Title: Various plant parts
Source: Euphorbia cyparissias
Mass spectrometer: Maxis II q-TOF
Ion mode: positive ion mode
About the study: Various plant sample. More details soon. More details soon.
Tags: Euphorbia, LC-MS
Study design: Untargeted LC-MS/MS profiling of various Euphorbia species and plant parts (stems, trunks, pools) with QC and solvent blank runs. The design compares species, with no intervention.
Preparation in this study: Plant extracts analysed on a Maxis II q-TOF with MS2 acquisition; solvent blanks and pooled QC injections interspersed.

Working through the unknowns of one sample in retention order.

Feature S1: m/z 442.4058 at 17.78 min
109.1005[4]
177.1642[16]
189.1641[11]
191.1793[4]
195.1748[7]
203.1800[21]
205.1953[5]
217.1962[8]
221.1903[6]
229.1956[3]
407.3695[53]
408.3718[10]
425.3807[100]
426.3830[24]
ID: Neutral losses: NH3 to 425.3807, H2O + NH3 to 407.3695. Tentative formulas, best first: C30H52NO+ (98% of fragment height). If right, neutral C30H51NO, [M+H]+. Assuming C30H52NO+: fragment formulas: 425.3807 C30H49O+, 407.3695 C30H47+, 221.1903 C15H25O+, 217.1962 C16H25+, 205.1953 C15H25+, 203.1800 C15H23+, 195.1748 C13H23O+, 191.1793 C14H23+, 189.1641 C14H21+, 177.1642 C13H21+.

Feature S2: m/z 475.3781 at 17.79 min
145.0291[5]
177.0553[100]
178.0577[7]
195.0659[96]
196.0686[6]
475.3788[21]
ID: Tentatively icosyl (E)-3-(4-hydroxy-3-methoxyphenyl)prop-2-enoate, CCCCCCCCCCCCCCCCCCCCOC(=O)C=Cc1ccc(O)c(OC)c1 or a related isomer (C30H50O4, [M+H]+). Likely class: Cinnamic acids and derivatives. Confidence 0.66.
Peak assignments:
m/z 475.3788 C30H51O4+ precursor
m/z 195.0659 C10H11O4+
m/z 177.0553 C10H9O3+
m/z 145.0291 C9H5O2+
Candidates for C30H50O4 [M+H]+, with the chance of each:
icosyl (E)-3-(4-hydroxy-3-methoxyphenyl)prop-2-enoate, CCCCCCCCCCCCCCCCCCCCOC(=O)C=Cc1ccc(O)c(OC)c1, p=66%
other, p=34%

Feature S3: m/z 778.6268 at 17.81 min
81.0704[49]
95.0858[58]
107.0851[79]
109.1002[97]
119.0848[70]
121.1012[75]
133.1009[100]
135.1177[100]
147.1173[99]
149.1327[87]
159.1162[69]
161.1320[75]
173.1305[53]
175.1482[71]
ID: Fragments with one fitting formula: 149.1327 C11H17+, 147.1173 C11H15+, 135.1177 C10H15+, 133.1009 C10H13+, 121.1012 C9H13+, 107.0851 C8H11+, 95.0858 C7H11+, 81.0704 C6H9+.

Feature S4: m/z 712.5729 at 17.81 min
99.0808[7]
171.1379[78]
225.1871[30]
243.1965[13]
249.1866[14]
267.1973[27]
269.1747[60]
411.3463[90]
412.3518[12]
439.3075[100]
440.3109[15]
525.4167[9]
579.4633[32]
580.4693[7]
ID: Likely formula C41H74O8 ([M+NH4]+, ion C41H78NO8+). Confidence 0.89.
Peak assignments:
m/z 579.4633 C35H63O6+
m/z 525.4167 C31H57O6+
m/z 439.3075 C25H43O6+
m/z 411.3463 C25H47O4+
m/z 269.1747 C15H25O4+
m/z 267.1973 C16H27O3+
m/z 249.1866 C16H25O2+
m/z 243.1965 C14H27O3+
m/z 171.1379 C10H19O2+
m/z 99.0808 C6H11O+

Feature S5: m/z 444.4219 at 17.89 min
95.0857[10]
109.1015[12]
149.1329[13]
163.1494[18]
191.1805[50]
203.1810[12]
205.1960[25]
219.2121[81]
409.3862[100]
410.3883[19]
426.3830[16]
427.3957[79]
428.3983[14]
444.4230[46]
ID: Best ion formula, uncertain: C30H54NO+. A better scan would help confirm this. Confidence 0.86.
Peak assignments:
m/z 444.4230 C30H54NO+ precursor
m/z 427.3957 C30H51O+
m/z 426.3830 C30H50O+•
m/z 219.2121 C16H27+
m/z 205.1960 C15H25+
m/z 203.1810 C15H23+
m/z 191.1805 C14H23+
m/z 163.1494 C12H19+
m/z 149.1329 C11H17+
m/z 109.1015 C8H13+
m/z 95.0857 C7H11+
Candidates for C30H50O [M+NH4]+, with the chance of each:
beta-amyrin, CC1(C)CCC2(C)CCC3(C)C(=CCC4C5(C)CCC(O)C(C)(C)C5CCC43C)C2C1, p=18%
CC(C)C1=C2CCC3(C)C(CCC4C5(C)CCC(O)C(C)(C)C5CCC43C)C2(C)CC1, p=3%
other, p=79%

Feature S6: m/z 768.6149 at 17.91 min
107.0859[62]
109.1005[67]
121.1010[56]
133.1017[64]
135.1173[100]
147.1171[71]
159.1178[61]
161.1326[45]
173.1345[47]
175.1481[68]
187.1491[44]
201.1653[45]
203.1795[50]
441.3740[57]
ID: Likely formula C48H78O6 ([M+NH4]+, ion C48H82NO6+). Confidence 0.77.
Peak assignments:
m/z 441.3740 C30H49O2+
m/z 203.1795 C15H23+
m/z 201.1653 C15H21+
m/z 187.1491 C14H19+
m/z 175.1481 C13H19+
m/z 161.1326 C12H17+
m/z 159.1178 C12H15+
m/z 147.1171 C11H15+
m/z 135.1173 C10H15+
m/z 133.1017 C10H13+
m/z 121.1010 C9H13+
m/z 109.1005 C8H13+
m/z 107.0859 C8H11+

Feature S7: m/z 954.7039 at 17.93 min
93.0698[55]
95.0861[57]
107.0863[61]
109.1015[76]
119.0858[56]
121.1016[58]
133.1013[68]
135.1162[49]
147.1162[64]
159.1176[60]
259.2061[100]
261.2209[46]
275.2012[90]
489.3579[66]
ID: Fragments with one fitting formula: 159.1176 C12H15+, 133.1013 C10H13+, 121.1016 C9H13+, 119.0858 C9H11+, 109.1015 C8H13+, 107.0863 C8H11+, 95.0861 C7H11+, 93.0698 C7H9+.

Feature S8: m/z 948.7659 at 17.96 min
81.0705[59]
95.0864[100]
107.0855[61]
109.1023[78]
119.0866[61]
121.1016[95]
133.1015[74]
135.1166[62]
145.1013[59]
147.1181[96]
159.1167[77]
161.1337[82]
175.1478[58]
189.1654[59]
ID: Fragments with one fitting formula: 161.1337 C12H17+, 159.1167 C12H15+, 147.1181 C11H15+, 145.1013 C11H13+, 135.1166 C10H15+, 133.1015 C10H13+, 121.1016 C9H13+, 119.0866 C9H11+, 109.1023 C8H13+, 107.0855 C8H11+, 95.0864 C7H11+, 81.0705 C6H9+.

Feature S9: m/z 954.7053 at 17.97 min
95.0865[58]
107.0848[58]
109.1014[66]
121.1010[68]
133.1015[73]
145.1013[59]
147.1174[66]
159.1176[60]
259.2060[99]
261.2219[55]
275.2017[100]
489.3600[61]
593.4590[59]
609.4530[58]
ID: Fragments with one fitting formula: 159.1176 C12H15+, 147.1174 C11H15+, 145.1013 C11H13+, 133.1015 C10H13+, 121.1010 C9H13+, 109.1014 C8H13+, 95.0865 C7H11+.

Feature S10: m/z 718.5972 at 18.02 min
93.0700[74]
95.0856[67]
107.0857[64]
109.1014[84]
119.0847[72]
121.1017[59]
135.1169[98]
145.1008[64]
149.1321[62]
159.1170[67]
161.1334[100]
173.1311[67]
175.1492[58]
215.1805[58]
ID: Likely formula C44H76O6 ([M+NH4]+, ion C44H80NO6+). Confidence 0.78.
Peak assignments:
m/z 215.1805 C16H23+
m/z 175.1492 C13H19+
m/z 161.1334 C12H17+
m/z 159.1170 C12H15+
m/z 149.1321 C11H17+
m/z 145.1008 C11H13+
m/z 135.1169 C10H15+
m/z 121.1017 C9H13+
m/z 119.0847 C9H11+
m/z 109.1014 C8H13+
m/z 107.0857 C8H11+
m/z 95.0856 C7H11+
m/z 93.0700 C7H9+

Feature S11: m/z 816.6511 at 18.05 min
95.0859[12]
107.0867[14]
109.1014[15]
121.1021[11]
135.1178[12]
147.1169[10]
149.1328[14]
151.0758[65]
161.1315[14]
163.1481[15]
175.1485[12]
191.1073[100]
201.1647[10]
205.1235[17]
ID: Fragments with one fitting formula: 163.1481 C12H19+, 149.1328 C11H17+, 147.1169 C11H15+, 135.1178 C10H15+, 121.1021 C9H13+, 109.1014 C8H13+, 107.0867 C8H11+, 95.0859 C7H11+.

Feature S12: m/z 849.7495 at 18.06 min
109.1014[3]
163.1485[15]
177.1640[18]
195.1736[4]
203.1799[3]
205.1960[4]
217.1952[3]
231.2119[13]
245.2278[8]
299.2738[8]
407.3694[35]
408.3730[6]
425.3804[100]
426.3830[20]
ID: Best ion formula, uncertain: C60H97O2+. A better scan would help confirm this. Confidence 0.82.
Peak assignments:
m/z 425.3804 C30H49O+
m/z 407.3694 C30H47+
m/z 299.2738 C22H35+
m/z 245.2278 C18H29+
m/z 231.2119 C17H27+
m/z 205.1960 C15H25+
m/z 195.1736 C13H23O+
m/z 177.1640 C13H21+
m/z 163.1485 C12H19+

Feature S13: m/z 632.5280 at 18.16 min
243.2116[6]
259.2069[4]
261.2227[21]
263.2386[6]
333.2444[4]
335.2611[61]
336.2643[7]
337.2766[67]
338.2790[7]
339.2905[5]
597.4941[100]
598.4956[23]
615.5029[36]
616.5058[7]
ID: Composition C39H70NO5+; not identified further. Likely class: Glycerolipids. Confidence 1.00.
Peak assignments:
m/z 615.5029 C39H67O5+
m/z 339.2905 C21H39O3+
m/z 337.2766 C24H35N+•
m/z 335.2611 C24H33N+•
m/z 333.2444 C21H33O3+
m/z 263.2386 C18H31O+
m/z 261.2227 C18H29O+
m/z 259.2069 C18H27O+
m/z 243.2116 C18H27+

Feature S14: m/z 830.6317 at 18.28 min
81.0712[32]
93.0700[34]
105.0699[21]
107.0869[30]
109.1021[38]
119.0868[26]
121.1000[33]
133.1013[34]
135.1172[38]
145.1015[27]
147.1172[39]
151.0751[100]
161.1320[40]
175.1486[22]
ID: Best ion formula, uncertain: C53H84NO6+. Confidence 0.59.
Peak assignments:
m/z 175.1486 C13H19+
m/z 161.1320 C12H17+
m/z 151.0751 C9H11O2+
m/z 147.1172 C11H15+
m/z 145.1015 C11H13+
m/z 135.1172 C10H15+
m/z 133.1013 C10H13+
m/z 121.1000 C9H13+
m/z 109.1021 C8H13+
m/z 105.0699 C8H9+
m/z 93.0700 C7H9+

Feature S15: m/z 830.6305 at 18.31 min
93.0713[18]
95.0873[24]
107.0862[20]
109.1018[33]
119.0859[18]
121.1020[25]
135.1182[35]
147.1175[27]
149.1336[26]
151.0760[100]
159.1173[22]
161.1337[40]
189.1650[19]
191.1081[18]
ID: Best ion formula, uncertain: C53H84NO6+. Confidence 0.59.
Peak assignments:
m/z 191.1081 C12H15O2+
m/z 189.1650 C14H21+
m/z 161.1337 C12H17+
m/z 159.1173 C12H15+
m/z 151.0760 C9H11O2+
m/z 149.1336 C11H17+
m/z 147.1175 C11H15+
m/z 121.1020 C9H13+
m/z 119.0859 C9H11+
m/z 109.1018 C8H13+
m/z 107.0862 C8H11+
